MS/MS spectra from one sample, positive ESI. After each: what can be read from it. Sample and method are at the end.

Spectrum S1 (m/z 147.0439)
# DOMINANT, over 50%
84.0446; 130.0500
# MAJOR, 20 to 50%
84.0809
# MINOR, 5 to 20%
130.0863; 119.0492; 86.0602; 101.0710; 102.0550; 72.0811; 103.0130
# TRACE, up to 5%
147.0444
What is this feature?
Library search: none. No formula scored well. Neutral losses: CO to 119.0492. Small ions: 86.0602 C4H8NO+, 84.0809 C5H10N+, 84.0446 C4H6NO+, 72.0811 C4H10N+. Commonly read as 84.0809 (lysine or pipecolate immonium), 84.0446 (glutamate or glutamine fragment), though other structures fit. Eluted at 22 s.

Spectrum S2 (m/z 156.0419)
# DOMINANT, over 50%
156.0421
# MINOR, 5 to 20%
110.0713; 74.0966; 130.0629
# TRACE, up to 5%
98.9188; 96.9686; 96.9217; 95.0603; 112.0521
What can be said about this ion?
Likely inorganic or metal-containing ion. A better scan would help confirm this. Estimated probability 0.78. Eluted at 15 s.

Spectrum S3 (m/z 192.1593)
# DOMINANT, over 50%
192.1595 [C9H22NO3+ precursor]; 174.1490 [C9H20NO2+]
# MAJOR, 20 to 50%
118.0863 [C5H12NO2+]; 135.0029; 98.0965 [C6H12N+]; 156.1384 [C9H18NO+]
# MINOR, 5 to 20%
116.1070 [C6H14NO+]; 146.0271; 114.0914 [C6H12NO+]; 59.0496 [C3H7O+]; 129.0182
# TRACE, up to 5%
80.9481; 128.1071 [C7H14NO+]; 62.9822
Annotation?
Tentatively Triisopropanolamine, CC(O)CN(CC(C)O)CC(C)O (C9H21NO3, [M+H]+). Estimated probability 0.58. Eluted at 21 s.
Structure candidates for C9H21NO3 [M+H]+, most likely first: Triisopropanolamine, CC(O)CN(CC(C)O)CC(C)O (0.58); something else (0.42)

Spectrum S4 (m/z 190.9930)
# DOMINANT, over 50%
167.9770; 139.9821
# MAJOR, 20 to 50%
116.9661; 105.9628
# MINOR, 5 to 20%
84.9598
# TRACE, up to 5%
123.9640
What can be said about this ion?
Likely inorganic or metal-containing ion. Estimated probability 0.80. Eluted at 12 s.

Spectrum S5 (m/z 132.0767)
# DOMINANT, over 50%
90.0550 [C3H8NO2+]; 132.0768 [C4H10N3O2+ precursor]; 86.0965
Annotation?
[M+H]+ of C4H9N3O2, probably Creatine, CN(CC(=O)O)C(=N)N. Estimated probability 0.89. Eluted at 17 s.
Structure candidates for C4H9N3O2 [M+H]+, most likely first: Creatine, CN(CC(=O)O)C(=N)N (0.89); something else (0.11)

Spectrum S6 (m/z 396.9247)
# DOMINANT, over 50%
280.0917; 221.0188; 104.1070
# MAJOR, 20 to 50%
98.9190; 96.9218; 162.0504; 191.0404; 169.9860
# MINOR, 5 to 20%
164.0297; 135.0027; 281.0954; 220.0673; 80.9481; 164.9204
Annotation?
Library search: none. No formula scored well. Small ions: 104.1070 C5H14NO+. Commonly read as 104.1070 (choline), though other structures fit. Eluted at 18 s.

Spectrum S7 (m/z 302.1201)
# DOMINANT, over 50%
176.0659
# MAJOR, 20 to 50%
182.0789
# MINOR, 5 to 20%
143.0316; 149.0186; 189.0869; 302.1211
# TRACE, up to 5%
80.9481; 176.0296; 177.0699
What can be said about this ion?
Ion formula probably C11H21NNaO7+. Eluted at 23 s.

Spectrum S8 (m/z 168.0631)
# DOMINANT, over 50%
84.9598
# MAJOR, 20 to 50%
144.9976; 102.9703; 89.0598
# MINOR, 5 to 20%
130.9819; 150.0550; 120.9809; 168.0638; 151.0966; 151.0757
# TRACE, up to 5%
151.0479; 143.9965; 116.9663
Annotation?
Composition C6H11NNaO3+; not identified further. Another ion of the same compound would help confirm this. Much of the strong signal is not assigned to this ion. Eluted at 25 s.

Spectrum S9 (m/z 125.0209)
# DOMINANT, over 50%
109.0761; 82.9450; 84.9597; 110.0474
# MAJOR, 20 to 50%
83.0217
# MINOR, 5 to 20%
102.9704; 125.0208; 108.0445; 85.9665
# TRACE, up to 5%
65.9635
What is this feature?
Ion formula probably C4H6NaO3+. Possibly formed in the source. Much of the strong signal is not assigned to this ion. Eluted at 17 s.

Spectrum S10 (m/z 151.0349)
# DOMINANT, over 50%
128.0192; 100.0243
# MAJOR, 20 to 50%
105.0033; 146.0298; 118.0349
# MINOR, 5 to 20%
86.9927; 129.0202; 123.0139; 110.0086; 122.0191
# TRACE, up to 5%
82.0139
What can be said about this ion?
Probably not a sample metabolite as such: magnesium adduct ion, MgC5H7N2O2+. Estimated probability 0.79. Eluted at 13 s.

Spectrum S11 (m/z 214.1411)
# DOMINANT, over 50%
140.0682 [C5H11NNaO2+]; 214.1414 [C9H21NNaO3+ precursor]
# MAJOR, 20 to 50%
96.9218; 98.9190
# TRACE, up to 5%
74.0966 [C4H12N+]
Identity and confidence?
Tentatively Triisopropanolamine, CC(O)CN(CC(C)O)CC(C)O (C9H21NO3, [M+Na]+). Another ion of the same compound would help confirm this. Estimated probability 0.55. Eluted at 17 s.

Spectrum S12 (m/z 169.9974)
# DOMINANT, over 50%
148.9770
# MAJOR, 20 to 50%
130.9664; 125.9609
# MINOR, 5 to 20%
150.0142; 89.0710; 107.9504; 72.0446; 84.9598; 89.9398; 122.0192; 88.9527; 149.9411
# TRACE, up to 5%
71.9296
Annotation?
Likely inorganic or metal-containing ion. Estimated probability 0.80. Eluted at 11 s.

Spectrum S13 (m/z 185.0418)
# DOMINANT, over 50%
125.0209 [C4H6NaO3+]
# MINOR, 5 to 20%
185.0419 [C6H10NaO5+ precursor]; 126.0243
# TRACE, up to 5%
124.9374
Annotation?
Ion C6H10NaO5+, likely [M+Na]+ of C6H10O5; structure open. Estimated probability 0.76. Eluted at 14 s.
Structure candidates for C6H10O5 [M+Na]+, most likely first: Meglutol, CC(O)(CC(=O)O)CC(=O)O (0.18); (1-acetyloxy-1-hydroxyethyl) acetate, CC(=O)OC(C)(O)OC(C)=O (0.10); something else (0.72)

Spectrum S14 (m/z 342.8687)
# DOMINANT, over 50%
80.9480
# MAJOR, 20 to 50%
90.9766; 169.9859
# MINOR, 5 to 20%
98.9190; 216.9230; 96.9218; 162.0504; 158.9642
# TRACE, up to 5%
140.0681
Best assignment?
Likely inorganic or metal-containing ion. Estimated probability 0.80. Eluted at 17 s.

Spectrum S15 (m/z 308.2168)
# DOMINANT, over 50%
135.0028 [C2H3N2O5+]
# MINOR, 5 to 20%
191.0402; 80.9480; 134.0189; 191.0765
# TRACE, up to 5%
132.9872
What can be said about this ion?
Ion formula probably C13H30N3O5+. A better scan would help confirm this. Estimated probability 0.75. Eluted at 16 s.

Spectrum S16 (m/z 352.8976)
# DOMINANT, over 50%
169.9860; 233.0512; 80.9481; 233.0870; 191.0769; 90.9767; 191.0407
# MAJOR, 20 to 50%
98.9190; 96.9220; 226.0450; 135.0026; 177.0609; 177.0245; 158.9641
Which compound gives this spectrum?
Likely inorganic or metal-containing ion. A better scan would help confirm this. Estimated probability 0.76. Eluted at 18 s.

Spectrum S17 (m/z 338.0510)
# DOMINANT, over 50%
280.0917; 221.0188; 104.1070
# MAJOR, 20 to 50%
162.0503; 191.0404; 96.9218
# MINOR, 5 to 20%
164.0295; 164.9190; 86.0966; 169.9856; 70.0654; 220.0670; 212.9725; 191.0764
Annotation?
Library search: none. No formula scored well. Small ions: 104.1070 C5H14NO+, 86.0966 C5H12N+, 70.0654 C4H8N+. Commonly read as 104.1070 (choline), though other structures fit. Eluted at 18 s.

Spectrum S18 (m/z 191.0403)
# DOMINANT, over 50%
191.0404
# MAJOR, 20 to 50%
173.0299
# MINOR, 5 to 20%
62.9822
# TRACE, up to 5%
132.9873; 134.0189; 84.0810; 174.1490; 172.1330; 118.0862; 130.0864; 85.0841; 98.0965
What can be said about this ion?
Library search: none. No formula scored well. Neutral losses: H2O to 173.0299. Eluted at 18 s.

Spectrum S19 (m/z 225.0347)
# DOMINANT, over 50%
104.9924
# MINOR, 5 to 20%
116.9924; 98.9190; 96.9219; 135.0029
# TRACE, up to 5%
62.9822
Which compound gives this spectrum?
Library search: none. Formula candidates: C7H14O4PS+, score 0.09. Eluted at 18 s.

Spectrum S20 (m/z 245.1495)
# DOMINANT, over 50%
132.0656 [C5H10NO3+]; 86.0966 [C5H12N+]
# MINOR, 5 to 20%
245.1496 [C11H21N2O4+ precursor]; 86.0602 [C4H8NO+]
Identity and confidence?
[M+H]+ of C11H20N2O4; probably CC(C)CC(N)C(=O)N1CC(O)CC1C(=O)O or a near isomer. Likely class: Carboxylic acids and derivatives. Estimated probability 0.70. Eluted at 25 s.
Structure candidates for C11H20N2O4 [M+H]+, most likely first: CC(C)CC(N)C(=O)N1CC(O)CC1C(=O)O (0.70); isoleucyl-hydroxyproline, CCC(C)C(N)C(=O)N1CC(O)CC1C(=O)O (0.13); something else (0.17)

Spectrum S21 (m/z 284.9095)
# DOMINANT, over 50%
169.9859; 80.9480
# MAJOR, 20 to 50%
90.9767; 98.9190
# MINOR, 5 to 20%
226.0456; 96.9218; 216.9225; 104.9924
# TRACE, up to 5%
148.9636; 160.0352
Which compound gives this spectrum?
Likely inorganic or metal-containing ion. Estimated probability 0.80. Eluted at 17 s.

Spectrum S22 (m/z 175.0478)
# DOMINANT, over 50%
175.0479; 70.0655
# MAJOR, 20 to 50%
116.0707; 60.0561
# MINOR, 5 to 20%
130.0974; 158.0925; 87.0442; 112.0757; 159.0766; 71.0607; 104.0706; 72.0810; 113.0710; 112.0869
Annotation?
Composition C7H8N2NaO2+; not identified further. Another ion of the same compound would help confirm this. Eluted at 22 s.

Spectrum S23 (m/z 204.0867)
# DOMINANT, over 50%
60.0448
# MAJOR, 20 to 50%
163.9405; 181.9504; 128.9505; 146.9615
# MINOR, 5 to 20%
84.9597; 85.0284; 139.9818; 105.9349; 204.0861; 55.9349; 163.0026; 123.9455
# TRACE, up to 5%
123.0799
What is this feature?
Composition C8H14NO5+; not identified further. A better scan would help confirm this. Much of the strong signal is not assigned to this ion. Eluted at 12 s.

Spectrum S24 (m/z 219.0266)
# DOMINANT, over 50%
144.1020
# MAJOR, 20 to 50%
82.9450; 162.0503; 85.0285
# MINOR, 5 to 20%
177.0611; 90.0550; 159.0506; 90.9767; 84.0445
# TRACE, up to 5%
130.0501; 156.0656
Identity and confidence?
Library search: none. No formula scored well. Small ions: 90.0550 C3H8NO2+, 85.0285 C4H5O2+, 84.0445 C4H6NO+. Eluted at 19 s.

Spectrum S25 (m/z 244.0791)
# DOMINANT, over 50%
203.0527 [C6H12NaO6+]
# MAJOR, 20 to 50%
112.0506
# MINOR, 5 to 20%
141.0481; 244.0790 [C8H15NNaO6+ precursor]; 80.9482; 118.0865 [C5H12NO2+]; 185.9598; 72.0811 [C4H10N+]
# TRACE, up to 5%
204.0572; 132.9873
What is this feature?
Ion C8H15NNaO6+, likely [M+Na]+ of C8H15NO6; structure open. A better scan would help confirm this. Estimated probability 0.93. Eluted at 19 s.
Structure candidates for C8H15NO6 [M+Na]+, most likely first: N-acetylglucosamine, CC(=O)NC1C(O)OC(CO)C(O)C1O (0.05); N#CCC(O)C(O)C(O)C(O)C(O)CO (in silico) (0.04); N-Acetyl-D-Mannosamine, CC(=O)NC(C=O)C(O)C(O)C(O)CO (0.04); 2-ethanimidoyl-6-(hydroxymethyl)oxane-2,3,4,5-tetrol, CC(=N)C1(O)OC(CO)C(O)C(O)C1O (0.03); something else (0.84)

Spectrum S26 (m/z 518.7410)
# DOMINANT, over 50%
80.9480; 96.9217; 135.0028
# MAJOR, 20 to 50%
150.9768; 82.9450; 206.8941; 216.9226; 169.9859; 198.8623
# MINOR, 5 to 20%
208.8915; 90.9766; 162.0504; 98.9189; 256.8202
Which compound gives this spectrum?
Likely inorganic or metal-containing ion. Estimated probability 0.80. Eluted at 16 s.

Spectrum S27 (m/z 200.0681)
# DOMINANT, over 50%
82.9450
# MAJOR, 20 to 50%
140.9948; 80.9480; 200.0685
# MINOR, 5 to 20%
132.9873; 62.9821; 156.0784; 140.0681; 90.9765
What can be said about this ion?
Composition C7H15KNO3+; not identified further. Another ion of the same compound would help confirm this. Much of the strong signal is not assigned to this ion. Eluted at 16 s.

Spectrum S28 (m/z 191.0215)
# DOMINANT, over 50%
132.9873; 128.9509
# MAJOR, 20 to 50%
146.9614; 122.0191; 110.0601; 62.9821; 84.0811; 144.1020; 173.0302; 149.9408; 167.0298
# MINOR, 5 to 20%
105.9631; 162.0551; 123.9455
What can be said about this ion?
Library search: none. No formula scored well. Small ions: 110.0601 C6H8NO+. Eluted at 25 s.

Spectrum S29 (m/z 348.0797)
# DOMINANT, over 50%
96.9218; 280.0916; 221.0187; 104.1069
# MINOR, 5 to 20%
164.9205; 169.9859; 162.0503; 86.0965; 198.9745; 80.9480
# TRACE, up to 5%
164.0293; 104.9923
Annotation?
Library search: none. No formula scored well. Small ions: 104.1069 C5H14NO+, 86.0965 C5H12N+. Commonly read as 104.1069 (choline), though other structures fit. Eluted at 16 s.
